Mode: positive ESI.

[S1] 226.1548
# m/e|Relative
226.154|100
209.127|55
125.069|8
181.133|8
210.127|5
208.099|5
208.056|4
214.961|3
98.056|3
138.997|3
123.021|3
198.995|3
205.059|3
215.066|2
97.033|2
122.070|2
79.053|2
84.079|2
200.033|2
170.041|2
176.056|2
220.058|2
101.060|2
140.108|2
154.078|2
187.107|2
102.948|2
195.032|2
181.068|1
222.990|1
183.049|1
Ion formula probably C11H20N3O2+. This scan alone may not settle the call. Elutes at 0.9 min.
Annotated peaks: m/z 122.070 C6H8N3+ (C5H12O2 lost) | m/z 181.133 C10H17N2O+ (CH3NO lost) | m/z 209.127 C11H17N2O2+ (NH3 lost) | m/z 226.154 C11H20N3O2+ (precursor)

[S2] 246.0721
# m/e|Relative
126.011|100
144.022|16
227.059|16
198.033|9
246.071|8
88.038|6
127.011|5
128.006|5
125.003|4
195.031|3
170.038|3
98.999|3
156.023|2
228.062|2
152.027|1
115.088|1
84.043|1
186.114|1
Likely iron adduct ion: FeC10H22OS+. Elutes at 1.0 min.

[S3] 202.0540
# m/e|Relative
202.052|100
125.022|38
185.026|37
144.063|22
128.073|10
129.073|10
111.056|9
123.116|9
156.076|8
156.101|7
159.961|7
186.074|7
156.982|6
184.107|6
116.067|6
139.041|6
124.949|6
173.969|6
Mass differences fit NH3 to 185.026. Elutes at 1.0 min.

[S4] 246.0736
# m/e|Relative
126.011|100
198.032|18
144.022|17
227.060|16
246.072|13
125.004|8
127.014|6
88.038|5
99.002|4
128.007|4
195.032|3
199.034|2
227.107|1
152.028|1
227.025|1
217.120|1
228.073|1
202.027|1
Likely iron adduct ion: FeC10H22OS+. Elutes at 0.9 min.

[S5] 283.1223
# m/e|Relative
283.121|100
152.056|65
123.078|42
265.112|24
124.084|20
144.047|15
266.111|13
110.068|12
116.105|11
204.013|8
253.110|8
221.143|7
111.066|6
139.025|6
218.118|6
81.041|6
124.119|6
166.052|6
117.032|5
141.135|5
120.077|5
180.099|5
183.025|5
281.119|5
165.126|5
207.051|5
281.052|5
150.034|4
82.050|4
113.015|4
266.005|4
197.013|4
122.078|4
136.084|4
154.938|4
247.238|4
Mass differences fit H2O to 265.112, CH2O to 253.110. Elutes at 1.1 min.

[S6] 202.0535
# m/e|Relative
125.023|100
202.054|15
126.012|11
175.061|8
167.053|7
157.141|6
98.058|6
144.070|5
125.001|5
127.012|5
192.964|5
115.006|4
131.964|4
Ion formula probably C8H12NO3S+. Elutes at 1.1 min.
Annotated peaks: m/z 125.023 C6H5O3+ (C2H7NS lost) | m/z 126.012 C6H6OS+• | m/z 202.054 C8H12NO3S+ (precursor)

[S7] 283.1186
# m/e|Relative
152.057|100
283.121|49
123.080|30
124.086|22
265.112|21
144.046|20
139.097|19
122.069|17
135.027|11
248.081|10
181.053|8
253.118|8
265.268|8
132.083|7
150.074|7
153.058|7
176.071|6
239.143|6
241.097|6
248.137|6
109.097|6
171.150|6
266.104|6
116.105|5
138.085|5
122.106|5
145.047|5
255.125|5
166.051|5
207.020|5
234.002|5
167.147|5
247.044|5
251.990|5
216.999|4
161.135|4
Formula candidates: C15H15N4O2+, score 0.36. Low-mass fragments fit 124.086 C6H10N3+. Elutes at 1.0 min.

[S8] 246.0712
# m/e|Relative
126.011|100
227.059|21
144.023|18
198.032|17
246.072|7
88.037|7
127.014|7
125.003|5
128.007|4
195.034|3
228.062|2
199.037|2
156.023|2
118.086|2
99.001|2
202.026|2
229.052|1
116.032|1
Likely iron adduct ion: FeC10H22OS+. Elutes at 1.0 min.

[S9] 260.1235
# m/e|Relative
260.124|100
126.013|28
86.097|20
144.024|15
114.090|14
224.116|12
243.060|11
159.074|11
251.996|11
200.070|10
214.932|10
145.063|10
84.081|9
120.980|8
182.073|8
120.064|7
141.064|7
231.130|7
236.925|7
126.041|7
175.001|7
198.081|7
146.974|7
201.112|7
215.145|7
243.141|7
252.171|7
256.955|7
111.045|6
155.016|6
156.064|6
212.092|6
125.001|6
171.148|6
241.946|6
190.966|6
Low-mass fragments fit 111.045 C6H7O2+, 86.097 C5H12N+, 84.081 C5H10N+. Elutes at 1.0 min.

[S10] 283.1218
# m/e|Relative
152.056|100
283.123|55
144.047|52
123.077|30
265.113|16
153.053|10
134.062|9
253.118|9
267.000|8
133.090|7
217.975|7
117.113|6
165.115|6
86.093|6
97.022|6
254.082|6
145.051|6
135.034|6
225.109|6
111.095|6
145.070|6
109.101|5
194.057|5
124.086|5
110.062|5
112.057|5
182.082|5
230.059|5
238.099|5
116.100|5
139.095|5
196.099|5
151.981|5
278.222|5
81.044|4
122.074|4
Low-mass fragments fit 124.086 C6H10N3+, 117.113 C4H13N4+, 109.101 C8H13+. Elutes at 1.1 min.

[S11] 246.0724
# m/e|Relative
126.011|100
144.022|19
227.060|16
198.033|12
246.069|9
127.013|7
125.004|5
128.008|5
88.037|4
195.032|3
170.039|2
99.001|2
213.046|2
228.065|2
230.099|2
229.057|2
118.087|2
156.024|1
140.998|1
Likely iron adduct ion: FeC10H22OS+. Elutes at 1.0 min.

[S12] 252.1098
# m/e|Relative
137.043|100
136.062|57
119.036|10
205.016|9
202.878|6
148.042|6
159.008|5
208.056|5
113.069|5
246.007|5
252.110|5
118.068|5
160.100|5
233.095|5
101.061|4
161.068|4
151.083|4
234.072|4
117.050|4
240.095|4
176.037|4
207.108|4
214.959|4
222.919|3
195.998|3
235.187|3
Ion formula C10H14N5O3+; adduct and structure open. This scan alone may not settle the call. Some main peaks are unassigned, so the spectrum may be mixed. Elutes at 1.1 min.

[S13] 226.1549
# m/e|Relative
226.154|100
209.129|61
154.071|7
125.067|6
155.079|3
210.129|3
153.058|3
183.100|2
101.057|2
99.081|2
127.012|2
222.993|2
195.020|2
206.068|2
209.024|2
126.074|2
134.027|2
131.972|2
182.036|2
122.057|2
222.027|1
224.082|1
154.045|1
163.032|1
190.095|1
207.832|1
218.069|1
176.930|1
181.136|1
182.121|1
Ion formula probably C11H20N3O2+. This scan alone may not settle the call. Elutes at 0.9 min.
Annotated peaks: m/z 209.129 C11H17N2O2+ (NH3 lost) | m/z 226.154 C11H20N3O2+ (precursor)

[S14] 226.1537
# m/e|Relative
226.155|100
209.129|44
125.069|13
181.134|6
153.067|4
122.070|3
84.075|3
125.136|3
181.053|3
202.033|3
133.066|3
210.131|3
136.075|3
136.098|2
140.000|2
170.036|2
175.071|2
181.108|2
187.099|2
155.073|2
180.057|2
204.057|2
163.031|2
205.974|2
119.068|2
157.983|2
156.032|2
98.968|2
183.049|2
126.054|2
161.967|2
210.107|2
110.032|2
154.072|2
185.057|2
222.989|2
Ion formula C11H20N3O2+; adduct and structure open. This scan alone may not settle the call. Elutes at 0.9 min.

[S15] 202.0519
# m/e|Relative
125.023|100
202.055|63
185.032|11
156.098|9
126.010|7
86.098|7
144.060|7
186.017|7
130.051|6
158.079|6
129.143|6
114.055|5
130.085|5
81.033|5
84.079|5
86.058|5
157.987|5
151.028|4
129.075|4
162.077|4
Formula candidates: C8H12NO3S+, score 0.15. Low-mass fragments fit 114.055 C5H8NO2+. Elutes at 1.0 min.

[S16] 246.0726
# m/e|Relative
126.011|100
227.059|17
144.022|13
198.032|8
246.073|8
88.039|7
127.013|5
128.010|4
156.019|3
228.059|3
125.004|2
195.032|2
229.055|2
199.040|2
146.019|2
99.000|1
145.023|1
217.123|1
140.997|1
Likely iron adduct ion: FeC10H22OS+. Elutes at 0.9 min.

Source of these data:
Species: Homo sapiens
MS platform: maXis impact HD
Study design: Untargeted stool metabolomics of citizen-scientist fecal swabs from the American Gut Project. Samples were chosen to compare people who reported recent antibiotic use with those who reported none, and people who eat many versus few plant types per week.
Material: stool (fecal swab)
Extract: 90% ethanol-water
Method: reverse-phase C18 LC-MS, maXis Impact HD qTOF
Project: American Gut Phase 1 - Metabolomics
